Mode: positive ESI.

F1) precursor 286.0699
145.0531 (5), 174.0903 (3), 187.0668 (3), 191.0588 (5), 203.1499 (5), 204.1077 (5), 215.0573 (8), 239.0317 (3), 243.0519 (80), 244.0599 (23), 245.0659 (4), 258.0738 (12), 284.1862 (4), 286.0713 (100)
Neutral losses: C2H2O to 244.0599. Formula: undetermined. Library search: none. Observed at 4.9 min.

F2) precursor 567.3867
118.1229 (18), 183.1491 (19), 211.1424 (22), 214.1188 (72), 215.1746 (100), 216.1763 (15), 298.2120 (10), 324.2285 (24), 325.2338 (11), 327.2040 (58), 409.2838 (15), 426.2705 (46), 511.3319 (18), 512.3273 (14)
Low-mass fragments fit 118.1229 C6H16NO+. Formula: undetermined. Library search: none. Observed at 4.6 min.

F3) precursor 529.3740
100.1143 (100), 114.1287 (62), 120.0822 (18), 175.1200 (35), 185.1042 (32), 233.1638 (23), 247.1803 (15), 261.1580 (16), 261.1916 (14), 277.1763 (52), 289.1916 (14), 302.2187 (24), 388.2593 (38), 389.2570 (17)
Low-mass fragments fit 114.1287 C7H16N+. Formula: undetermined. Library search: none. Observed at 3.5 min.

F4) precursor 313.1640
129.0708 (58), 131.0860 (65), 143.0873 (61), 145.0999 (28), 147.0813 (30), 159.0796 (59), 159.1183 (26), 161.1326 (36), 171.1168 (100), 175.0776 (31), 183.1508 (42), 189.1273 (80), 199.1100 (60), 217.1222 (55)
Ion C16H25O6+, likely [M+H]+ of C16H24O6; structure open. Observed at 3.9 min.

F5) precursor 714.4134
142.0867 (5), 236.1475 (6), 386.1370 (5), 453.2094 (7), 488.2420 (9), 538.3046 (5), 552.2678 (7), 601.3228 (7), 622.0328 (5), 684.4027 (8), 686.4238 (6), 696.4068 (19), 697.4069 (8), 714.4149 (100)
Neutral losses: H2O to 696.4068, CO to 686.4238, CH2O to 684.4027. Low-mass fragments fit 142.0867 C7H12NO2+. Formula: undetermined. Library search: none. Observed at 3.0 min.

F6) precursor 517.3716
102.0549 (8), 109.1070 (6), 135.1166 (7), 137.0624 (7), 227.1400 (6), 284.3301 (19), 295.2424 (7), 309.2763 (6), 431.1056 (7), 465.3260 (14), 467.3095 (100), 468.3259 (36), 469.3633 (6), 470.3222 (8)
Low-mass fragments fit 135.1166 C10H15+, 102.0549 C4H8NO2+. Formula: undetermined. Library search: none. Observed at 6.9 min.

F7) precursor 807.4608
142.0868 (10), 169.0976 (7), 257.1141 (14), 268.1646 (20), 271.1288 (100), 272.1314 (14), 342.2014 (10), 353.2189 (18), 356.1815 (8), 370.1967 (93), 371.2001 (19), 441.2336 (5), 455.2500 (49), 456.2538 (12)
Low-mass fragments fit 169.0976 C8H13N2O2+, 142.0868 C7H12NO2+. Formula: undetermined. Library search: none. Observed at 6.3 min.

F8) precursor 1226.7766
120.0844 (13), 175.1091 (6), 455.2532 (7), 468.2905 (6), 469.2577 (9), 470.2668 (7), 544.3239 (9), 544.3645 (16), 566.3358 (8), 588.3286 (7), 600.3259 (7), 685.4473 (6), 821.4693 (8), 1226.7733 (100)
Formula: undetermined. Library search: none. Observed at 6.6 min.

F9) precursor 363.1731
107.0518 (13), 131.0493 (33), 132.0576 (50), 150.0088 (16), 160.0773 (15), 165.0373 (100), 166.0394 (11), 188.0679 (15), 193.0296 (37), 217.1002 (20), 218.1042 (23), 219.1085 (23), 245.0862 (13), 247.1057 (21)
Formula: undetermined. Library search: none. Observed at 4.9 min.

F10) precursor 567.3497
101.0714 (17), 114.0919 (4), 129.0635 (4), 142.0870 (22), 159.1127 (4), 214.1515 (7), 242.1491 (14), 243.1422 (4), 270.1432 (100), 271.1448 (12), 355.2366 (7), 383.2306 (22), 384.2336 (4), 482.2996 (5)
Low-mass fragments fit 142.0870 C7H12NO2+, 101.0714 C4H9N2O+. Formula: undetermined. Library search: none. Observed at 6.0 min.

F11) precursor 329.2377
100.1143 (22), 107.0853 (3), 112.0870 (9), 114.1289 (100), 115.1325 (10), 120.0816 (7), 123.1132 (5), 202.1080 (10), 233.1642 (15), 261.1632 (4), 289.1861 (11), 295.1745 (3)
Low-mass fragments fit 120.0816 C8H10N+, 112.0870 C5H10N3+. Formula: undetermined. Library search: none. Observed at 3.7 min.

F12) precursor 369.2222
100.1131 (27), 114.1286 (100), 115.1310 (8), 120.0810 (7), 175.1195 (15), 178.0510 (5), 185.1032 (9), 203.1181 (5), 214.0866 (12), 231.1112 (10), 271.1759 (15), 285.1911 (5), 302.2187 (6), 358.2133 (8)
Low-mass fragments fit 120.0810 C8H10N+, 114.1286 C7H16N+, 100.1131 C6H14N+. Formula: undetermined. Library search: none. Observed at 3.2 min.

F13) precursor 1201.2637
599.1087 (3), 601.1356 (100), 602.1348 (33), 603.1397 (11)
Best ion formula, uncertain: C64H49O24+. This ion alone may not settle the call. Much of the strong signal is not assigned to this ion. Observed at 4.7 min.

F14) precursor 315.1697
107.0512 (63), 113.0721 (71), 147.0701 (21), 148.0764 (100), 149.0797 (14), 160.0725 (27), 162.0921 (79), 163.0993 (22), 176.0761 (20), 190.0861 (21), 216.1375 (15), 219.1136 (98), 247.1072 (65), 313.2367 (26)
Ion C18H23N2O3+, likely [M+H]+ of C18H22N2O3; structure open. Confidence 0.82. Observed at 4.9 min.
Annotated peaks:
- 247.1072 C13H15N2O3+ (C5H8 lost)
- 219.1136 C12H15N2O2+ (C6H8O lost)
- 216.1375 C14H18NO+ (C4H5NO2 lost)
- 190.0861 C11H12NO2+ (C7H11NO lost)
- 163.0993 C10H13NO+•
- 162.0921 C10H12NO+ (C8H11NO2 lost)
- 148.0764 C9H10NO+ (C9H13NO2 lost)
- 113.0721 C5H9N2O+

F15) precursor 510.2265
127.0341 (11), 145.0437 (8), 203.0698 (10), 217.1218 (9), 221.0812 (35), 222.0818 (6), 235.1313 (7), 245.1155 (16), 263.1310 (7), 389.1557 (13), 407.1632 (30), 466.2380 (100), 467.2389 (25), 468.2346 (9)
Neutral losses: CO2 to 466.2380. Tentative formulas, best first: C24H36N3O7S+ 0.10. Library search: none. Observed at 2.8 min.

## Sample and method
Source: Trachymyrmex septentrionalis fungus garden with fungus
Mass spectrometer: maXis
Extract: dichloromethane-methanol 2:1
Method: C18 reverse phase, ESI positive, maXis Q-TOF
Material: fungus garden
Strain: JKS1884
Dataset: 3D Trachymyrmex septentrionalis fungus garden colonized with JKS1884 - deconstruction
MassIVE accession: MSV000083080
